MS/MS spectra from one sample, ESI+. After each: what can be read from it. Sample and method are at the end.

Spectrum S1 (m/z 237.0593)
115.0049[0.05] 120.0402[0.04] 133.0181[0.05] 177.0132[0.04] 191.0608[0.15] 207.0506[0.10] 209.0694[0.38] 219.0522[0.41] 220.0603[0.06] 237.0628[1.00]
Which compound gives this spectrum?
Likely metal adduct ion. Elutes at 0.8 min.

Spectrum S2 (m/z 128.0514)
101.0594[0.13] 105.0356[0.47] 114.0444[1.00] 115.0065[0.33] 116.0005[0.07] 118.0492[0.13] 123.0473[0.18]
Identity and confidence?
Tentative composition C6H10NS+. A better scan would help confirm this. Much of the strong signal is not assigned to this ion. Elutes at 0.9 min.

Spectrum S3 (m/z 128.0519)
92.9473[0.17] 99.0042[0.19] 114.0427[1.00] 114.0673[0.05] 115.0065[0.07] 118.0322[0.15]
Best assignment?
Tentative composition C6H10NS+. A better scan would help confirm this. Much of the strong signal is not assigned to this ion. Elutes at 0.9 min.

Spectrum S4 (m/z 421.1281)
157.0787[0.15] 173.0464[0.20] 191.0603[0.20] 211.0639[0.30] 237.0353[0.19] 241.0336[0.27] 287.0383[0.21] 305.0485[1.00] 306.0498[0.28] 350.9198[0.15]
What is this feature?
Formula candidates: C16H25N2O9S+ (score 0.14, explains 91%). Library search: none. Elutes at 0.9 min.

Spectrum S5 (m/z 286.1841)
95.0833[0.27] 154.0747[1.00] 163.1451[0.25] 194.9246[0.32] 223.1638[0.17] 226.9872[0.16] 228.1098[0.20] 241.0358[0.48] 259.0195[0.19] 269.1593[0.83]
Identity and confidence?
Tentative composition C11H28NO7+. A better scan would help confirm this. Much of the strong signal is not assigned to this ion. Elutes at 0.9 min.

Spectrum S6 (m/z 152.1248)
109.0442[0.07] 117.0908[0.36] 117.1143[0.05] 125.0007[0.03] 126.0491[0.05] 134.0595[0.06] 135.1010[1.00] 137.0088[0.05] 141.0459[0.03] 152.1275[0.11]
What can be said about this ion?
Formula: undetermined. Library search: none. Elutes at 0.9 min.

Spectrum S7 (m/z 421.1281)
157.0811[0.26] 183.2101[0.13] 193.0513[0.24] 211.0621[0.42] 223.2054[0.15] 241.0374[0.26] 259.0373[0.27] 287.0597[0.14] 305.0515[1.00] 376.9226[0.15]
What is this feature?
Formula candidates: C16H25N2O9S+ (score 0.08, explains 76%). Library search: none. Elutes at 1.0 min.

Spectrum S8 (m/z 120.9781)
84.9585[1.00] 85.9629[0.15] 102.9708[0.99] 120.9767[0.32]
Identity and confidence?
Likely inorganic or metal-containing ion. Elutes at 1.0 min.

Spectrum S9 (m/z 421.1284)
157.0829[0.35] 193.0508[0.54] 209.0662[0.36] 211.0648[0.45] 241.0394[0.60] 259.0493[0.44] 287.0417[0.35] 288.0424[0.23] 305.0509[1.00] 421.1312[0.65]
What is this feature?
Formula candidates: C16H25N2O9S+ (score 0.08, explains 86%). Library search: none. Elutes at 1.0 min.

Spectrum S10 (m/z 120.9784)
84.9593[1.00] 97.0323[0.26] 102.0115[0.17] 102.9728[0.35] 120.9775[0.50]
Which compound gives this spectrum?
Likely inorganic or metal-containing ion. Elutes at 1.0 min.

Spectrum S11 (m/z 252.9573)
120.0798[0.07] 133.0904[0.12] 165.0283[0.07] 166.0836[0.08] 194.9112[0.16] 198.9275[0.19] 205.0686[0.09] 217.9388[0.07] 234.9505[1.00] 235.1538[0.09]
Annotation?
Likely inorganic or metal-containing ion. A better scan would help confirm this. Elutes at 1.1 min.

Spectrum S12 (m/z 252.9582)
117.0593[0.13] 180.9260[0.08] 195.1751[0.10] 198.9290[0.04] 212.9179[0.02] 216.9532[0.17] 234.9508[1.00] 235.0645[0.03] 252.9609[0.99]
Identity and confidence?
Likely inorganic or metal-containing ion. A better scan would help confirm this. Elutes at 1.1 min.

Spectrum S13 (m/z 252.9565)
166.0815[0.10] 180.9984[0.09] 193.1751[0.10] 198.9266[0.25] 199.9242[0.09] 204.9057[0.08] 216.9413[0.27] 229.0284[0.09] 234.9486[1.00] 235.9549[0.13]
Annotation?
Likely inorganic or metal-containing ion. Elutes at 1.1 min.

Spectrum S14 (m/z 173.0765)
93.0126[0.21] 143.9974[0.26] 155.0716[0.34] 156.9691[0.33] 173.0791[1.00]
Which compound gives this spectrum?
Tentative composition C6H14NaO4+. Another ion of the same compound would help confirm this. Elutes at 1.2 min.

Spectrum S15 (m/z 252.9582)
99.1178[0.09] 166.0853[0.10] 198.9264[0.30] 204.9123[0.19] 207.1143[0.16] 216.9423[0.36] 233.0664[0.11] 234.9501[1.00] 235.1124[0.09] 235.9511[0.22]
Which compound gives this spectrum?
Likely inorganic or metal-containing ion. Elutes at 1.2 min.

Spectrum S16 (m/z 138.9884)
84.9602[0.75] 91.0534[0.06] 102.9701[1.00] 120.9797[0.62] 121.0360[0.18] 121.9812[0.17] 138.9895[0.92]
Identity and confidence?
Likely inorganic or metal-containing ion. A better scan would help confirm this. Elutes at 1.2 min.

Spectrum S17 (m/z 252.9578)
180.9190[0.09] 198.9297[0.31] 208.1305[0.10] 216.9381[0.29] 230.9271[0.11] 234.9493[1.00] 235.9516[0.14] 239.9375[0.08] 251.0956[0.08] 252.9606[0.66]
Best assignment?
Likely inorganic or metal-containing ion. Elutes at 1.2 min.

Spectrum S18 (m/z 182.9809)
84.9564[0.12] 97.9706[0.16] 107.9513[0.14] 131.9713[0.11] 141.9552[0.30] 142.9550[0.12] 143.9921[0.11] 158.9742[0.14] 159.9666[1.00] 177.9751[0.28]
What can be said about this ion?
Likely inorganic or metal-containing ion. Elutes at 1.2 min.

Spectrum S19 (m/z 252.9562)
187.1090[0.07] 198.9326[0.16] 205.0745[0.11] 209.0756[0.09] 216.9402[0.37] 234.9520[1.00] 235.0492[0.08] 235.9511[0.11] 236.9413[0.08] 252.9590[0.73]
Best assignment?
Likely inorganic or metal-containing ion. A better scan would help confirm this. Elutes at 1.2 min.

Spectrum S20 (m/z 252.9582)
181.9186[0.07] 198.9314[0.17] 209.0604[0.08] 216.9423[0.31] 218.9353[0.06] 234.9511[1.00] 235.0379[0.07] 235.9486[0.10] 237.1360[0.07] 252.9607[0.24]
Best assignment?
Likely inorganic or metal-containing ion. Elutes at 1.3 min.

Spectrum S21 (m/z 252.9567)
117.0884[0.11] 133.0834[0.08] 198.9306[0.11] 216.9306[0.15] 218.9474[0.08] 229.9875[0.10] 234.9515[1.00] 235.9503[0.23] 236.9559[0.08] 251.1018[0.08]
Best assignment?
Likely inorganic or metal-containing ion. Elutes at 1.3 min.

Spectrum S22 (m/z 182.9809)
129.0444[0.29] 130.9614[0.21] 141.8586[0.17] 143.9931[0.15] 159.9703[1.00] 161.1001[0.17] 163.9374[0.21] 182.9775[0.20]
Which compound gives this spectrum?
Likely inorganic or metal-containing ion. A better scan would help confirm this. Elutes at 1.3 min.

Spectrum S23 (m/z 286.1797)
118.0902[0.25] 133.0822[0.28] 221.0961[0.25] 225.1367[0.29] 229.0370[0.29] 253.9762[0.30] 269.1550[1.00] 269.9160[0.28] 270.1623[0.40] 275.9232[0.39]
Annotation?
Tentative composition C18H24NO2+. A better scan would help confirm this. Much of the strong signal is not assigned to this ion. Elutes at 1.3 min.

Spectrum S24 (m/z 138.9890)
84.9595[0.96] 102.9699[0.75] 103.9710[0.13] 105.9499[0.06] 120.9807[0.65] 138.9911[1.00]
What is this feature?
Likely inorganic or metal-containing ion. Elutes at 1.4 min.

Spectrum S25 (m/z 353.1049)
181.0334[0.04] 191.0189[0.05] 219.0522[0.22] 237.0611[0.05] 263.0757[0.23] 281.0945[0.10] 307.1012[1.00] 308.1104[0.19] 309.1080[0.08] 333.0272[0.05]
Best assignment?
Losses from the precursor: CH2O2 to 307.1012. Formula candidates: C17H19ClFN2O3+ (score 0.14, explains 89%). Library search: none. Elutes at 1.4 min.

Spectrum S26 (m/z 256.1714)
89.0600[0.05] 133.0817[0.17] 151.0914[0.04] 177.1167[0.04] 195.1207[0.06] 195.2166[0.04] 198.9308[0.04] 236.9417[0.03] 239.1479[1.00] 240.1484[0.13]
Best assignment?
Formula candidates: C14H26NOS+ (score 0.21, explains 42%). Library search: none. Elutes at 1.4 min.

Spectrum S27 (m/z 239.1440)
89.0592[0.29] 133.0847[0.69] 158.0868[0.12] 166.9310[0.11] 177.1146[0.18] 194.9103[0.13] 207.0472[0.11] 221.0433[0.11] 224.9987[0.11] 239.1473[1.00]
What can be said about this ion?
Low-mass fragments fit 89.0592 C4H9O2+. Often a marker: 89.0592 (polyethylene glycol unit); isomers are possible. Formula: undetermined. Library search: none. Elutes at 1.4 min.

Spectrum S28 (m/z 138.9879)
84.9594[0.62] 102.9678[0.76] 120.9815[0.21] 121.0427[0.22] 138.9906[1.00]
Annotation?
Likely inorganic or metal-containing ion. A better scan would help confirm this. Elutes at 1.4 min.

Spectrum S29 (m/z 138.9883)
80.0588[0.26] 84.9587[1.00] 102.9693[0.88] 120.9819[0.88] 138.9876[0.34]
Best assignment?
Likely inorganic or metal-containing ion. A better scan would help confirm this. Elutes at 1.5 min.

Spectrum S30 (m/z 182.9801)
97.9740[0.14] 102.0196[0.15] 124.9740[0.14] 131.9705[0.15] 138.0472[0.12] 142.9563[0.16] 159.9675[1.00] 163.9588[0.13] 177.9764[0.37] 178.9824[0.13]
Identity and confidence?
Likely inorganic or metal-containing ion. A better scan would help confirm this. Elutes at 1.5 min.

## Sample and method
Source: Homo sapiens
Mass spectrometer: maXis
Material: facial skin swab
Method: C18 reverse phase, ESI positive, maXis
Extract: ethanol-water 1:1
Clinical group: healthy
Data set: Shiseido skin samples
Keywords: skin, beauty products
